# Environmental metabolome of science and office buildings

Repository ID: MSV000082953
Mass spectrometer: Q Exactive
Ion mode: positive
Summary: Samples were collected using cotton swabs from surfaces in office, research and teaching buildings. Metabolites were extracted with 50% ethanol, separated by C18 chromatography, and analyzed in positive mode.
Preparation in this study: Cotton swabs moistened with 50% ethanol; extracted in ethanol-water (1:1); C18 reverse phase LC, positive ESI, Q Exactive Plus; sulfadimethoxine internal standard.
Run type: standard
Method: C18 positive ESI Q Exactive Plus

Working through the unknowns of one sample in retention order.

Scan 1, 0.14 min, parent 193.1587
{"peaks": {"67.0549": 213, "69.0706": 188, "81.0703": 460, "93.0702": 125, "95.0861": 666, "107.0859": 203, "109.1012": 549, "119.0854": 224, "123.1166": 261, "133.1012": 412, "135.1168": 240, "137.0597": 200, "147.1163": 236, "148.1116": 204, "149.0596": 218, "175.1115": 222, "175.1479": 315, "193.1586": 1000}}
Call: Neutral losses: H2O to 175.1479, C2H6O to 147.1163. Tentative formulas, best first: C13H21O+, score 0.95. Under C13H21O+: fragment formulas: 175.1479 C13H19+, 147.1163 C11H15+, 135.1168 C10H15+, 133.1012 C10H13+, 123.1166 C9H15+, 119.0854 C9H11+, 109.1012 C8H13+, 107.0859 C8H11+, 95.0861 C7H11+, 93.0702 C7H9+, 81.0703 C6H9+, 69.0706 C5H9+, 67.0549 C5H7+.

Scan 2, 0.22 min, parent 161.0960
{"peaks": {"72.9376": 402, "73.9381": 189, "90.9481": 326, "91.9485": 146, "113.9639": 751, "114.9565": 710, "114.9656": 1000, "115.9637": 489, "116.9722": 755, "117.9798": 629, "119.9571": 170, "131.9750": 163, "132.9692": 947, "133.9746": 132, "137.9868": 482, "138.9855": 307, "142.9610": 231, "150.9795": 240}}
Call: Composition C11H13O+; not identified further. This scan alone may not settle the call. Some main peaks are unassigned, so the spectrum may be mixed.

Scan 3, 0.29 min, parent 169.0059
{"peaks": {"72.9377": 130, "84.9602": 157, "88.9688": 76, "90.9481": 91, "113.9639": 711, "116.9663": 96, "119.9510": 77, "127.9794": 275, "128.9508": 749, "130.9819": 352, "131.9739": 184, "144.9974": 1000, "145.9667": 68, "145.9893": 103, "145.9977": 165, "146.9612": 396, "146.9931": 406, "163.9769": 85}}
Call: Reads as inorganic or metal-containing ion. Confidence 0.80.

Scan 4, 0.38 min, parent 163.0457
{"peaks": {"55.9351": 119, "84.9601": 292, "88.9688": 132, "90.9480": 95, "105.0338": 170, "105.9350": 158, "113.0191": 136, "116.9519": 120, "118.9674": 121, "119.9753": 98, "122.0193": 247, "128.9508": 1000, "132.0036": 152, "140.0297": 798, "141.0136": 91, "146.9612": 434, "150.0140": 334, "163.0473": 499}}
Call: Neutral losses: CH5N to 132.0036.

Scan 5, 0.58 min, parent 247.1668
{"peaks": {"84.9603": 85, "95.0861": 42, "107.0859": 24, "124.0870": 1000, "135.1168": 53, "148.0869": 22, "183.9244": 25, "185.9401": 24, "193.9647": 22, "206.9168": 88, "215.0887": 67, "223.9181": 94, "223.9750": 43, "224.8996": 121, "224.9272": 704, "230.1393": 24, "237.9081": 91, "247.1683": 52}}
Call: Ion formula probably C12H19N6+. This scan alone may not settle the call. Confidence 0.84.
Fragment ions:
  247.1683 C12H19N6+ precursor
  124.0870 C6H10N3+
  95.0861 C7H11+

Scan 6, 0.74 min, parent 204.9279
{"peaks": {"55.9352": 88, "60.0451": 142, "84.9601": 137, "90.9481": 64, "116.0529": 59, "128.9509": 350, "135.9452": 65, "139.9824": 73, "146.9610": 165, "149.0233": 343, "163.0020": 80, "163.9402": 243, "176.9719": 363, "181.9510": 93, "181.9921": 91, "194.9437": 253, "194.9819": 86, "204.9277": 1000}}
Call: Unassigned.

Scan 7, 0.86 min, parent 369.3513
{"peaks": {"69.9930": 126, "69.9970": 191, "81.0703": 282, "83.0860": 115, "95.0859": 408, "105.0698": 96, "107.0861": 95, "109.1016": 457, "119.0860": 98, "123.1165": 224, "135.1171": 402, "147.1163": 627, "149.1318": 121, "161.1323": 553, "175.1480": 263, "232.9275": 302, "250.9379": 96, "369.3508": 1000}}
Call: Tentatively 5-beta-cholestan-3-beta,6-beta-diol, CC(C)CCCC(C)C1CCC2C3CC(O)C4CC(O)CCC4(C)C3CCC12C or a related isomer (C27H48O2, [M+H-2H2O]+). Confidence 0.66.
Fragment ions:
  369.3508 C27H45+ precursor
  175.1480 C13H19+
  161.1323 C12H17+
  149.1318 C11H17+
  147.1163 C11H15+
  135.1171 C10H15+
  123.1165 C9H15+
  119.0860 C9H11+
  109.1016 C8H13+
  107.0861 C8H11+
  105.0698 C8H9+
  95.0859 C7H11+
  83.0860 C6H11+
  81.0703 C6H9+

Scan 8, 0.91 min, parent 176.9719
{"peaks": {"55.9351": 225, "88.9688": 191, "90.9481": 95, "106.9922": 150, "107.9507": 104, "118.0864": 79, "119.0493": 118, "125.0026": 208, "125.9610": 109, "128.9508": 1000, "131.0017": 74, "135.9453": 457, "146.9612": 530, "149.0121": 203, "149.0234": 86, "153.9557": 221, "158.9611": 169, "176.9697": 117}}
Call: Reads as inorganic or metal-containing ion. Confidence 0.80.
